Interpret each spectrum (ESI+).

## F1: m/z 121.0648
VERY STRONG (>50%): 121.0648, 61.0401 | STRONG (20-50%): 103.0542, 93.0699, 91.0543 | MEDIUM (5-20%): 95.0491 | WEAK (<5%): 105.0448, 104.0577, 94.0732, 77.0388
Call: Ion formula C8H9O+; adduct and structure open. (p = 1.00). Retention 22 s.
Peak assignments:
- 121.0648: C8H9O+ precursor
- 103.0542: C8H7+ loss of H2O
- 95.0491: C6H7O+ loss of C2H2
- 93.0699: C7H9+ loss of CO
- 91.0543: C7H7+ loss of CH2O

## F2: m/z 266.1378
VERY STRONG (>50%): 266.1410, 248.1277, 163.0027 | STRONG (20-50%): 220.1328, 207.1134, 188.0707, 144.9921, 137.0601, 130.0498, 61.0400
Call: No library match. Formula candidates: C14H20NO4+, score 0.85. Top candidate: [M+H]+ of C14H19NO4. Assuming C14H20NO4+: fragment formulas: 248.1277 C14H18NO3+, 220.1328 C13H18NO2+, 188.0707 C11H10NO2+, 137.0601 C8H9O2+, 130.0498 C5H8NO3+. Neutral losses: H2O to 248.1277, CH2O2 to 220.1328. Retention 52 s.

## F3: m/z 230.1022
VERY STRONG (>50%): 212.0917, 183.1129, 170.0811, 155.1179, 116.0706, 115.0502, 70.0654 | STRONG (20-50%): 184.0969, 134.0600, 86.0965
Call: Ion formula probably C10H16NO5+. (p = 0.81). Retention 60 s.
Peak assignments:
- 212.0917: C10H14NO4+ loss of H2O
- 184.0969: C9H14NO3+ loss of CH2O2
- 170.0811: C8H12NO3+ loss of C2H4O2
- 134.0600: C8H8NO+ loss of C2H8O4
- 116.0706: C5H10NO2+ loss of C5H6O3
- 86.0965: C5H12N+ loss of C5H4O5
- 70.0654: C4H8N+ loss of C6H8O5

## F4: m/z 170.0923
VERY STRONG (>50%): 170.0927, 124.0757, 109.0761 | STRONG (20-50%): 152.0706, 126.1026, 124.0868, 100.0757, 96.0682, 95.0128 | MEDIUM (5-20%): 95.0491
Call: Likely formula C7H11N3O2 ([M+H]+, ion C7H12N3O2+). (p = 0.95). Retention 77 s.
Peak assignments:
- 170.0927: C7H12N3O2+ precursor
- 126.1026: C6H12N3+ loss of CO2
- 124.0868: C6H10N3+ loss of CH2O2
- 109.0761: C6H9N2+ loss of CH3NO2
- 100.0757: C5H10NO+ loss of C2H2N2O
- 95.0491: C6H7O+ loss of CH5N3O
- 95.0128: C5H3O2+ loss of C2H9N3
Chance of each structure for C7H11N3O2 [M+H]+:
- 3-methylhistidine, Cn1cncc1CC(N)C(=O)O: 0.43
- 1-Methyl-L-histidine, Cn1cnc(CC(N)C(=O)O)c1: 0.11
- not listed: 0.46

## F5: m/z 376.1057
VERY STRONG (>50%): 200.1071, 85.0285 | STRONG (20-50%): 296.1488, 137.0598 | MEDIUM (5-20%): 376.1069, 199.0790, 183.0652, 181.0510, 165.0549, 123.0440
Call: Ion formula probably C15H22NO8S+. (p = 0.70). Retention 72 s.
Peak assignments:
- 376.1069: C15H22NO8S+ precursor
- 296.1488: C15H22NO5+ loss of SO3
- 200.1071: C13H14NO+ loss of C2H8O7S
- 199.0790: C10H15O2S+ loss of C5H7NO6
- 183.0652: C9H11O4+ loss of C6H11NO4S
- 165.0549: C9H9O3+
- 137.0598: C8H9O2+
- 123.0440: C7H7O2+
- 85.0285: C4H5O2+
Chance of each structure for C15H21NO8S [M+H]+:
- C[N+](C)(C)CC(CC(=O)[O-])OC(=O)Cc1cccc(OS(=O)(=O)O)c1 (in silico): 0.07
- C[N+](C)(C)CC(CC(=O)[O-])OC(=O)Cc1ccc(OS(=O)(=O)O)cc1 (in silico): 0.04
- not listed: 0.89

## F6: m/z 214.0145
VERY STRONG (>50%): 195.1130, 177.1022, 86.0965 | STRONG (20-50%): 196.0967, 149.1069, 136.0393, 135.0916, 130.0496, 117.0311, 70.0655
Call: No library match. No confident formula. Retention 47 s.

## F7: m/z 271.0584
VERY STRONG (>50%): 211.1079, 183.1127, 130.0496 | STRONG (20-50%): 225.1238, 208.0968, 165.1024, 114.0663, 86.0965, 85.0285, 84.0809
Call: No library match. No confident formula. Fragments with one fitting formula: 130.0496 C5H8NO3+, 86.0965 C5H12N+, 85.0285 C4H5O2+, 84.0809 C5H10N+. Commonly read as 86.0965 (leucine or isoleucine immonium), 84.0809 (lysine or pipecolate immonium), though other structures fit. Retention 58 s.

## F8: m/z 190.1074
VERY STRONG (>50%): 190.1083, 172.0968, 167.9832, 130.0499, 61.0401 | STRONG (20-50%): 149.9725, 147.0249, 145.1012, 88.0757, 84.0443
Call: Ion formula C8H16NO4+; adduct and structure open. Retention 8 s.

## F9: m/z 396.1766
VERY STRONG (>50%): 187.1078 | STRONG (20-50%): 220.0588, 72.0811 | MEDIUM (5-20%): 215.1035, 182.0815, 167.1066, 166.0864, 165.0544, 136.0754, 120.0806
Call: [M+H]+ of C18H25N3O7; a weak lead is Asp-Val-Tyr, CC(C)C(NC(=O)C(N)CC(=O)O)C(=O)NC(Cc1ccc(O)cc1)C(=O)O or something close to it. (p = 0.52). Retention 74 s.
Peak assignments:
- 215.1035: C9H15N2O4+ loss of C9H11NO3
- 187.1078: C8H15N2O3+
- 182.0815: C9H12NO3+
- 167.1066: C10H15O2+
- 166.0864: C9H12NO2+
- 165.0544: C9H9O3+
- 136.0754: C8H10NO+
- 120.0806: C8H10N+
- 72.0811: C4H10N+
Chance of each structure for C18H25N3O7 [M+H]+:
- Asp-Val-Tyr, CC(C)C(NC(=O)C(N)CC(=O)O)C(=O)NC(Cc1ccc(O)cc1)C(=O)O: 0.40
- Val-Asp-Tyr, CC(C)C(N)C(=O)NC(CC(=O)O)C(=O)NC(Cc1ccc(O)cc1)C(=O)O: 0.03
- not listed: 0.57

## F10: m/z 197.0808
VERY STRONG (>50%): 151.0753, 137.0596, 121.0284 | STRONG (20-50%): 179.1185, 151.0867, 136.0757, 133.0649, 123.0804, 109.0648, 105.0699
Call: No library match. No confident formula. Neutral losses: CH2O2 to 151.0753, C2H4O2 to 137.0596, CH2O2 + H2O to 133.0649, C2H2O3 to 123.0804. Fragments with one fitting formula: 151.0867 C8H11N2O+, 136.0757 C8H10NO+, 123.0804 C8H11O+, 109.0648 C7H9O+, 105.0699 C8H9+. Commonly read as 136.0757 (tyrosine immonium), though other structures fit. Retention 63 s.

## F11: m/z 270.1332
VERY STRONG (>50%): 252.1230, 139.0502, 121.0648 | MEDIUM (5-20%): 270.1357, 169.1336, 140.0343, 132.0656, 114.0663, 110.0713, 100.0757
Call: Ion formula probably C13H20NO5+. (p = 0.59). Retention 26 s.
Peak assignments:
- 270.1357: C13H20NO5+ precursor
- 252.1230: C13H18NO4+ loss of H2O
- 140.0343: C6H6NO3+ loss of C7H14O2
- 132.0656: C5H10NO3+ loss of C8H10O2
- 121.0648: C8H9O+ loss of C5H11NO4
- 100.0757: C5H10NO+ loss of C8H10O4

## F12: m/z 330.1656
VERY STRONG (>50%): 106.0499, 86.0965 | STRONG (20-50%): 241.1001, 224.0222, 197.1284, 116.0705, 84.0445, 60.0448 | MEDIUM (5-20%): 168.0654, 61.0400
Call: Likely formula C14H23N3O6 ([M+H]+, ion C14H24N3O6+). (p = 0.72). Retention 66 s.
Peak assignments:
- 197.1284: C10H17N2O2+ loss of C4H7NO4
- 168.0654: C8H10NO3+ loss of C6H14N2O3
- 116.0705: C5H10NO2+
- 106.0499: C3H8NO3+
- 86.0965: C5H12N+
- 84.0445: C4H6NO+
- 60.0448: C2H6NO+

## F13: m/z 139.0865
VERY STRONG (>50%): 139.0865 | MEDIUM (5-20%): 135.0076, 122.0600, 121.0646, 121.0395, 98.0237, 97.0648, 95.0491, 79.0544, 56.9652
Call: Likely formula C7H10N2O ([M+H]+, ion C7H11N2O+). Retention 116 s.

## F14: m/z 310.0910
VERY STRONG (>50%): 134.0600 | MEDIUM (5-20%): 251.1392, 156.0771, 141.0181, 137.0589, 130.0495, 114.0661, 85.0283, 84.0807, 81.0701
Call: Ion formula probably C14H16NO7+. (p = 0.80). Retention 44 s.
Peak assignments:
- 141.0181: C6H5O4+ loss of C8H11NO3
- 137.0589: C8H9O2+ loss of C6H7NO5
- 134.0600: C8H8NO+ loss of C6H8O6
- 130.0495: C5H8NO3+ loss of C9H8O4
- 85.0283: C4H5O2+
- 84.0807: C5H10N+
- 81.0701: C6H9+

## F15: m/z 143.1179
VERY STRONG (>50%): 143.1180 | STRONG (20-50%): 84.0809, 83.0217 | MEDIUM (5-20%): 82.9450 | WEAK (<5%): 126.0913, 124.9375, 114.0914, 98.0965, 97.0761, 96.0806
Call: Ion formula C7H15N2O+; adduct and structure open. Retention 17 s.

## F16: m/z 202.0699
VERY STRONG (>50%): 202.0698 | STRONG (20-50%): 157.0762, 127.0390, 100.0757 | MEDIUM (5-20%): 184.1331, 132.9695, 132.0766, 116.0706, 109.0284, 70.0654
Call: Ion formula probably C8H12NO5+. This spectrum alone may not be enough to confirm it. Retention 26 s.

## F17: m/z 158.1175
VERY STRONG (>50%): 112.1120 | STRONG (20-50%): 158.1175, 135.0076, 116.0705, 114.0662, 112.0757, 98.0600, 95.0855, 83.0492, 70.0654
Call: Tentatively 2-aminooct-4-enoic acid, CCCC=CCC(N)C(=O)O (C8H15NO2, [M+H]+). (p = 0.53). Retention 63 s.
Peak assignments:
- 158.1175: C8H16NO2+ precursor
- 116.0705: C5H10NO2+ loss of C3H6
- 112.1120: C7H14N+ loss of CH2O2
- 112.0757: C6H10NO+ loss of C2H6O
- 98.0600: C5H8NO+ loss of C3H8O
- 95.0855: C7H11+ loss of CH5NO2
- 83.0492: C5H7O+ loss of C3H9NO
- 70.0654: C4H8N+ loss of C4H8O2
Chance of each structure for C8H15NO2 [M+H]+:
- 2-aminooct-4-enoic acid, CCCC=CCC(N)C(=O)O: 0.53
- not listed: 0.47

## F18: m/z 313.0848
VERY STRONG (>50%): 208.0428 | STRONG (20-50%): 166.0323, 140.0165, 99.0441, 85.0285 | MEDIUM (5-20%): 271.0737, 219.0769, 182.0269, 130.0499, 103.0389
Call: Tentatively Acetaminophen mercapturate, CC(=O)Nc1ccc(O)c(SCC(NC(C)=O)C(=O)O)c1 (C13H16N2O5S, [M+H]+). Class: Carboxylic acids and derivatives. (p = 0.68). Retention 87 s.
Peak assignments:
- 271.0737: C11H15N2O4S+ loss of C2H2O
- 219.0769: C11H11N2O3+ loss of C2H6O2S
- 208.0428: C10H10NO2S+ loss of C3H7NO3
- 182.0269: C8H8NO2S+ loss of C5H9NO3
- 166.0323: C8H8NOS+ loss of C5H9NO4
- 140.0165: C6H6NOS+ loss of C7H11NO4
- 130.0499: C5H8NO3+ loss of C8H9NO2S
- 103.0389: C4H7O3+
- 99.0441: C5H7O2+
- 85.0285: C4H5O2+
Chance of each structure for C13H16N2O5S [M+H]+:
- Acetaminophen mercapturate, CC(=O)Nc1ccc(O)c(SCC(NC(C)=O)C(=O)O)c1: 0.68
- not listed: 0.32

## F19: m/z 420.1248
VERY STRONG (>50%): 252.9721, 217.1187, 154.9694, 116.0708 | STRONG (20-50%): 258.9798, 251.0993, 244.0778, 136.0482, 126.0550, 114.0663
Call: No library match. No confident formula. Fragments with one fitting formula: 126.0550 C6H8NO2+, 116.0708 C5H10NO2+. Retention 20 s.

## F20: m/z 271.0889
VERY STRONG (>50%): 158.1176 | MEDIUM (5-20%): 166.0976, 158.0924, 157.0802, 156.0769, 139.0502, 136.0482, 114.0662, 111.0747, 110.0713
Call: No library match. No confident formula. Retention 20 s.

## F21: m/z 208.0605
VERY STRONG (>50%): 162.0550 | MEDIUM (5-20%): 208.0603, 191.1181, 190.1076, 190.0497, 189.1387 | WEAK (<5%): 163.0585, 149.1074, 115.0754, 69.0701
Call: Likely formula C10H9NO4 ([M+H]+, ion C10H10NO4+). (p = 0.86). Retention 82 s.
Peak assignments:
- 208.0603: C10H10NO4+ precursor
- 190.0497: C10H8NO3+ loss of H2O
- 162.0550: C9H8NO2+ loss of CH2O2

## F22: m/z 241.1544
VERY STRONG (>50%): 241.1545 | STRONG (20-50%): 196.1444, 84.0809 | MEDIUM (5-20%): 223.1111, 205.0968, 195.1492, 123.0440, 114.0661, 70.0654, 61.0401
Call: Ion formula probably C12H21N2O3+. (p = 0.80). Retention 55 s.
Peak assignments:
- 241.1545: C12H21N2O3+ precursor
- 195.1492: C11H19N2O+ loss of CH2O2
- 123.0440: C7H7O2+ loss of C5H14N2O
- 84.0809: C5H10N+ loss of C7H11NO3
- 70.0654: C4H8N+ loss of C8H13NO3

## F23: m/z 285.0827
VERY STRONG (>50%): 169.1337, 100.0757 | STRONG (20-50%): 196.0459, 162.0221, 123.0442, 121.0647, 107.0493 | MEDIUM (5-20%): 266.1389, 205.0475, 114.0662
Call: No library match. No confident formula. Fragments with one fitting formula: 123.0442 C7H7O2+, 121.0647 C8H9O+, 114.0662 C4H8N3O+, 107.0493 C7H7O+, 100.0757 C5H10NO+. Retention 37 s.

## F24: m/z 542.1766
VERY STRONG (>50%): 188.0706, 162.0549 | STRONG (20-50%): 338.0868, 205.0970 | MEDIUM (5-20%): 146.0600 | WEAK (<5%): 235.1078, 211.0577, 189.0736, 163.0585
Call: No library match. Formula candidates: C26H28N3O10+, score 0.10. Retention 52 s.

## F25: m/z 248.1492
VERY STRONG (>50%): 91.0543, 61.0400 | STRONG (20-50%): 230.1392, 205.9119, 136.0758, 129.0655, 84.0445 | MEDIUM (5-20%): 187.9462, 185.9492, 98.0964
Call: Ion formula C11H22NO5+; adduct and structure open. This scan alone may not settle the call. Some main peaks are unassigned, so the spectrum may be mixed. Retention 12 s.

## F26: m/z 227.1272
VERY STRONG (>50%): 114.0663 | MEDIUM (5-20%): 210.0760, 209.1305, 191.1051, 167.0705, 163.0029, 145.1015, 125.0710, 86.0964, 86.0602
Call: Ion formula probably C12H19O4+. This spectrum alone may not be enough to confirm it. Retention 77 s.

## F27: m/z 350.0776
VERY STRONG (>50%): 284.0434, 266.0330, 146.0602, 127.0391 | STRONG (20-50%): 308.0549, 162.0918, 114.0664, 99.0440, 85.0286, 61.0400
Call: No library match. Formula candidates: C16H14F2N3O2S+, score 0.89. Assuming C16H14F2N3O2S+: fragment formulas: 308.0549 C15H12F2NO2S+, 114.0664 C4H8N3O+, 99.0440 C5H7O2+, 85.0286 C4H5O2+. Retention 80 s.

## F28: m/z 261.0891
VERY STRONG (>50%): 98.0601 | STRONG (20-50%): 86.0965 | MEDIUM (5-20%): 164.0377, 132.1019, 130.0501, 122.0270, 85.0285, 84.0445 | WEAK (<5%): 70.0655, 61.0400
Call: Likely formula C10H16N2O4S ([M+H]+, ion C10H17N2O4S+). Class: Carboxylic acids and derivatives. (p = 0.80). Retention 40 s.
Peak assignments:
- 164.0377: C5H10NO3S+ loss of C5H7NO
- 132.1019: C6H14NO2+ loss of C4H3NO2S
- 130.0501: C5H8NO3+ loss of C5H9NOS
- 122.0270: C3H8NO2S+ loss of C7H9NO2
- 98.0601: C5H8NO+ loss of C5H9NO3S
- 86.0965: C5H12N+ loss of C5H5NO4S
- 85.0285: C4H5O2+ loss of C6H12N2O2S
- 84.0445: C4H6NO+ loss of C6H11NO3S

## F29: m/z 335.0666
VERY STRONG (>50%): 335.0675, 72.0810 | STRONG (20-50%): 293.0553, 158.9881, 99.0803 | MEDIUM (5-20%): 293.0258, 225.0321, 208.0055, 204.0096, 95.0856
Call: Tentatively Acetaminophen mercapturate, CC(=O)Nc1ccc(O)c(SCC(NC(C)=O)C(=O)O)c1 (C13H16N2O5S, [M+Na]+). This ion alone may not settle the call. (p = 0.62). Retention 87 s.
Peak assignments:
- 335.0675: C13H16N2NaO5S+ precursor
- 293.0553: C11H14N2NaO4S+ loss of C2H2O
- 225.0321: C9H9N2O3S+ loss of C4H7NaO2
- 208.0055: C9H6NO3S+ loss of C4H10NNaO2
- 204.0096: C8H7NNaO2S+ loss of C5H9NO3
- 158.9881: C7H4NaOS+ loss of C6H12N2O4
- 99.0803: C6H11O+
- 95.0856: C7H11+
- 72.0810: C4H10N+

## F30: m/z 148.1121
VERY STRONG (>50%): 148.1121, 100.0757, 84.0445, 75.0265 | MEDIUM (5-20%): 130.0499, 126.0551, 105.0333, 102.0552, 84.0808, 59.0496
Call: Ion formula probably C10H14N+. Some main peaks are unassigned, so the spectrum may be mixed. Retention 72 s.

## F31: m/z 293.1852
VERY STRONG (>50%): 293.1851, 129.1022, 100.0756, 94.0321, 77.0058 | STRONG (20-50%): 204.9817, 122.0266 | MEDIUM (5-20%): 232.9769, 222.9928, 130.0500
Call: Likely formula C16H24N2O3 ([M+H]+, ion C16H25N2O3+). (p = 0.86). Retention 64 s.
Peak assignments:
- 293.1851: C16H25N2O3+ precursor
- 130.0500: C5H8NO3+ loss of C11H17N
- 129.1022: C6H13N2O+ loss of C10H12O2
- 100.0756: C5H10NO+ loss of C11H15NO2

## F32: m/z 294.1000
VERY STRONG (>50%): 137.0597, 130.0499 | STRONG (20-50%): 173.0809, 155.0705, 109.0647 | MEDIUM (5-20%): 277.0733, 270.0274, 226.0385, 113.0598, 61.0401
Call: Likely formula C11H19NO6S ([M+H]+, ion C11H20NO6S+). Class: Carboxylic acids and derivatives. This scan alone may not settle the call. (p = 0.85). Retention 43 s.
Peak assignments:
- 277.0733: C11H17O6S+ loss of NH3
- 226.0385: C6H12NO6S+ loss of C5H8
- 173.0809: C8H13O4+ loss of C3H7NO2S
- 155.0705: C8H11O3+ loss of C3H9NO3S
- 137.0597: C8H9O2+ loss of C3H11NO4S
- 130.0499: C5H8NO3+ loss of C6H12O3S
- 113.0598: C6H9O2+ loss of C5H11NO4S
- 109.0647: C7H9O+ loss of C4H11NO5S

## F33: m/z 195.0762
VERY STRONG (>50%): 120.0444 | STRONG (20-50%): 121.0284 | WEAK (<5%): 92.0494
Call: Likely 4-Aminohippuric acid, Nc1ccc(C(=O)NCC(=O)O)cc1 (C9H10N2O3, [M+H]+). Class: Benzene and substituted derivatives. (p = 0.80). Retention 38 s.
Peak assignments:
- 121.0284: C7H5O2+ loss of C2H6N2O
- 120.0444: C7H6NO+ loss of C2H5NO2
Chance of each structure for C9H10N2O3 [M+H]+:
- 4-Aminohippuric acid, Nc1ccc(C(=O)NCC(=O)O)cc1: 0.80
- not listed: 0.20

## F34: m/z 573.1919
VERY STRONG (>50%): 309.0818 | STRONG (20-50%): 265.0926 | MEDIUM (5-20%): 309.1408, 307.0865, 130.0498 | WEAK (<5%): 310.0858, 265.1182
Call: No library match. Formula candidates: C24H33N2O14+, score 0.55. Assuming C24H33N2O14+: fragment formulas: 309.0818 C11H17O10+, 265.0926 C10H17O8+, 130.0498 C5H8NO3+. Retention 98 s.

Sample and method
Organism or sample type: Homo sapiens
Instrument: Q Exactive
Method: C18 RP-UHPLC, positive mode, Q Exactive
Material: urine
Clinical group: no diabetes, overweight
Project: IIN - Seed Urine Data
Tags: Urine, Diabetes, Human
